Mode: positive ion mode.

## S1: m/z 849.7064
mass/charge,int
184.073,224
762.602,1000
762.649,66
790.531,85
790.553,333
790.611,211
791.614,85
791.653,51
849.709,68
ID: Composition C47H98N2O8P+; not identified further. A better scan would help confirm this. (p = 0.94). RT 7.3 min.
Assigned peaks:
184.073 C5H15NO4P+
762.602 C42H85NO8P+ (C5H13N lost)
791.653 C45H92O8P+ (C2H6N2 lost)
849.709 C47H98N2O8P+ precursor

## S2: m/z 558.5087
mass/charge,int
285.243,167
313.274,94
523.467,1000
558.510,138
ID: Composition C33H68NO5+; not identified further. A better scan would help confirm this. RT 7.4 min.

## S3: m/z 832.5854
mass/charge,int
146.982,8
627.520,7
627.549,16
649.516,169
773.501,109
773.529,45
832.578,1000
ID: Ion C46H84NNaO8P+, likely [M+Na]+ of C46H84NO8P; structure open. (p = 0.78). RT 6.9 min.
Assigned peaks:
146.982 C2H5NaO4P+
773.529 C43H77NNaO7P+•
832.578 C46H84NNaO8P+ precursor

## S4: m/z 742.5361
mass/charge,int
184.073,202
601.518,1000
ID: Best ion formula, uncertain: C41H77NO8P+. Likely class: Glycerophospholipids. (p = 0.83). RT 6.5 min.
Assigned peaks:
184.073 C5H15NO4P+
601.518 C39H69O4+

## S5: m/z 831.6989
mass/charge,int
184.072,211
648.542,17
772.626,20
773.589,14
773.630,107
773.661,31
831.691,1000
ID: Best ion formula, uncertain: C47H96N2O7P+. (p = 0.65). RT 7.4 min.
Assigned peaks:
184.072 C5H15NO4P+
831.691 C47H96N2O7P+ precursor

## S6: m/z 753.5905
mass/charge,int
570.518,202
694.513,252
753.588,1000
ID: Probably SM 36:1;O2, C41H83N2O6P, as [M+Na]+. (p = 0.90). RT 6.5 min.
Assigned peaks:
694.513 C38H74NNaO6P+ (C3H9N lost)
753.588 C41H83N2NaO6P+ precursor

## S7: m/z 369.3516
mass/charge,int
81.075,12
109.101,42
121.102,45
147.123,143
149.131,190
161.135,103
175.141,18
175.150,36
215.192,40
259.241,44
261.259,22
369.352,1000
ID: Best ion formula, uncertain: C27H45+. RT 6.0 min.

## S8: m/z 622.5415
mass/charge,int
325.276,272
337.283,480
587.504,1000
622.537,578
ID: Best ion formula, uncertain: C38H72NO5+. Likely class: Glycerolipids. (p = 0.90). RT 7.5 min.
Assigned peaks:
325.276 C23H35N+•
587.504 C38H67O4+ (H2O + NH3 lost)
622.537 C38H72NO5+ precursor

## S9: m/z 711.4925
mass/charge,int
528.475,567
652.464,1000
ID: Best ion formula, uncertain: C42H67N2O7+. This ion alone may not settle the call. RT 5.4 min.

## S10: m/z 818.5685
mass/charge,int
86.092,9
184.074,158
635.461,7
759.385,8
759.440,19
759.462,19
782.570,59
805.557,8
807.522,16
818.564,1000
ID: Best ion formula, uncertain: C47H81NO8P+. (p = 0.86). RT 6.0 min.
Assigned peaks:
184.074 C5H15NO4P+
635.461 C34H68O8P+
818.564 C47H81NO8P+ precursor

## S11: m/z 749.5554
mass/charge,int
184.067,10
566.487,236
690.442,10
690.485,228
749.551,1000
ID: Composition C41H79N2NaO6P+; not identified further. RT 5.6 min.

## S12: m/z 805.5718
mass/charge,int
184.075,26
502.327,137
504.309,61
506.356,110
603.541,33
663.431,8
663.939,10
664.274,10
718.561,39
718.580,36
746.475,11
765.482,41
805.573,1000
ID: Best ion formula, uncertain: C45H83NaO8P+. This ion alone may not settle the call. RT 7.0 min.

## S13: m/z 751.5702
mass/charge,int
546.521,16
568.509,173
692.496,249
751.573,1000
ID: Probably SM 36:2;O2, C41H81N2O6P, as [M+Na]+. (p = 0.82). RT 6.1 min.
Assigned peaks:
692.496 C38H72NNaO6P+ (C3H9N lost)
751.573 C41H81N2NaO6P+ precursor

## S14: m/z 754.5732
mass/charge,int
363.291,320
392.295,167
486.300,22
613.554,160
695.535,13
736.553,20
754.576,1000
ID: A weak lead: PE O-38:4, C43H80NO7P, [M+H]+. (p = 0.60). RT 7.5 min.
Assigned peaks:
363.291 C23H39O3+
486.300 C25H45NO6P+
613.554 C41H73O3+
695.535 C41H76O6P+ (C2H5NO lost)
754.576 C43H81NO7P+ precursor

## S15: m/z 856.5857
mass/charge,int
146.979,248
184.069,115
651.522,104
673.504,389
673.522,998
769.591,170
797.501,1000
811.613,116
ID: Best ion formula, uncertain: C48H84NNaO8P+. RT 6.8 min.

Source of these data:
Sample metadata: method: positive mode; run type: pooled QC
Project: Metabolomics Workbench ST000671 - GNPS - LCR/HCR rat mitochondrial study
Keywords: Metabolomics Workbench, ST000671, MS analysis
